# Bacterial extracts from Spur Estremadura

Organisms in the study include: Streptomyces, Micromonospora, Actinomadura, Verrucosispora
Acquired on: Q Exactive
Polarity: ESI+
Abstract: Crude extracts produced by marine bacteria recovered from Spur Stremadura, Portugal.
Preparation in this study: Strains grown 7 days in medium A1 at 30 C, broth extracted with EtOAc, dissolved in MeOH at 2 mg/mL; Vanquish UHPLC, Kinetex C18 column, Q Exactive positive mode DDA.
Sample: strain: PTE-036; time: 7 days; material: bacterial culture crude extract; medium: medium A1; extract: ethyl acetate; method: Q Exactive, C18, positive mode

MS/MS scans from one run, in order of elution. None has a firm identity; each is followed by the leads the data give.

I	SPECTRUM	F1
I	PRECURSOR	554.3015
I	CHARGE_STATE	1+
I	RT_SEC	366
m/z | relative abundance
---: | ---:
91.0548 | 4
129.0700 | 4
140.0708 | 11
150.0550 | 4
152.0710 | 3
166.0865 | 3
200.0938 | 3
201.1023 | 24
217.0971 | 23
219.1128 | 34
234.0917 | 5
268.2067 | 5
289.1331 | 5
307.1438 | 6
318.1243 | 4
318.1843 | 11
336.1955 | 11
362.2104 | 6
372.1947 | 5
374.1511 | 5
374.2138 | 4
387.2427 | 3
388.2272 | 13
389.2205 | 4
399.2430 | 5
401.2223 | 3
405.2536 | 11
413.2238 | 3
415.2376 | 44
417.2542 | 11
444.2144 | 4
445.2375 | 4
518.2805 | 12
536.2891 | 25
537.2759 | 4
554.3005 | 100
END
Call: Likely formula C34H39N3O4 ([M+H]+, ion C34H40N3O4+).
Fragment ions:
- 91.0548 C7H7+
- 129.0700 C10H9+
- 140.0708 C7H10NO2+
- 150.0550 C8H8NO2+
- 152.0710 C8H10NO2+
- 166.0865 C9H12NO2+
- 201.1023 C12H13N2O+
- 217.0971 C12H13N2O2+
- 219.1128 C12H15N2O2+
- 234.0917 C16H12NO+
- 268.2067 C19H26N+
- 289.1331 C19H17N2O+
- 307.1438 C19H19N2O2+
- 318.1243 C19H16N3O2+
- 318.1843 C22H24NO+
- 336.1955 C22H26NO2+
- 362.2104 C24H28NO2+
- 372.1947 C25H26NO2+
- 374.1511 C22H20N3O3+
- 387.2427 C26H31N2O+
- 388.2272 C26H30NO2+
- 399.2430 C27H31N2O+
- 401.2223 C26H29N2O2+
- 405.2536 C26H33N2O2+
- 413.2238 C27H29N2O2+
- 415.2376 C27H31N2O2+
- 417.2542 C27H33N2O2+
- 445.2375 C29H33O4+
- 518.2805 C34H36N3O2+ loss of 2 H2O
- 536.2891 C34H38N3O3+ loss of H2O
- 537.2759 C34H37N2O4+ loss of NH3
- 554.3005 C34H40N3O4+ (precursor)

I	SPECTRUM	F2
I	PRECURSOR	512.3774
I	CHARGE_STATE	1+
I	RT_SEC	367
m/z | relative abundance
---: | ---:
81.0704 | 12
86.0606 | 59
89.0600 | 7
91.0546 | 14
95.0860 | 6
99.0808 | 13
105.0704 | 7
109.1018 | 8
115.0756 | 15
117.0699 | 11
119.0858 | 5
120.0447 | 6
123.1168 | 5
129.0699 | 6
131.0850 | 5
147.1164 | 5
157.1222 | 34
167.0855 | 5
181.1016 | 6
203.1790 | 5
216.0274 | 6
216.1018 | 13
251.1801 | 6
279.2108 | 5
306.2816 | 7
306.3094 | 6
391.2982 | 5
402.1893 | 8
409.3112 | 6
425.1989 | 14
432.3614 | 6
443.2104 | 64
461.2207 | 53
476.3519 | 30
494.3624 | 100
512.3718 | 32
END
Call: Low-mass fragments fit 157.1222 C9H17O2+, 147.1164 C11H15+, 129.0699 C10H9+, 123.1168 C9H15+, 117.0699 C9H9+, 115.0756 C6H11O2+, 109.1018 C8H13+, 105.0704 C8H9+, 99.0808 C6H11O+, 95.0860 C7H11+, 91.0546 C7H7+, 89.0600 C4H9O2+, 86.0606 C4H8NO+, 81.0704 C6H9+. No formula scored well. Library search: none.

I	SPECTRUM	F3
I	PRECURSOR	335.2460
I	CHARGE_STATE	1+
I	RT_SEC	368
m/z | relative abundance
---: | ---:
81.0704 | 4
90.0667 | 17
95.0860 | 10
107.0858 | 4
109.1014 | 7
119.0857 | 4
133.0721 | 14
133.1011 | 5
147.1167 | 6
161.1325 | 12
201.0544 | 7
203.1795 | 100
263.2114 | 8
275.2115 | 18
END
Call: Low-mass fragments fit 161.1325 C12H17+, 147.1167 C11H15+, 133.1011 C10H13+, 109.1014 C8H13+, 95.0860 C7H11+. No formula scored well. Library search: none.
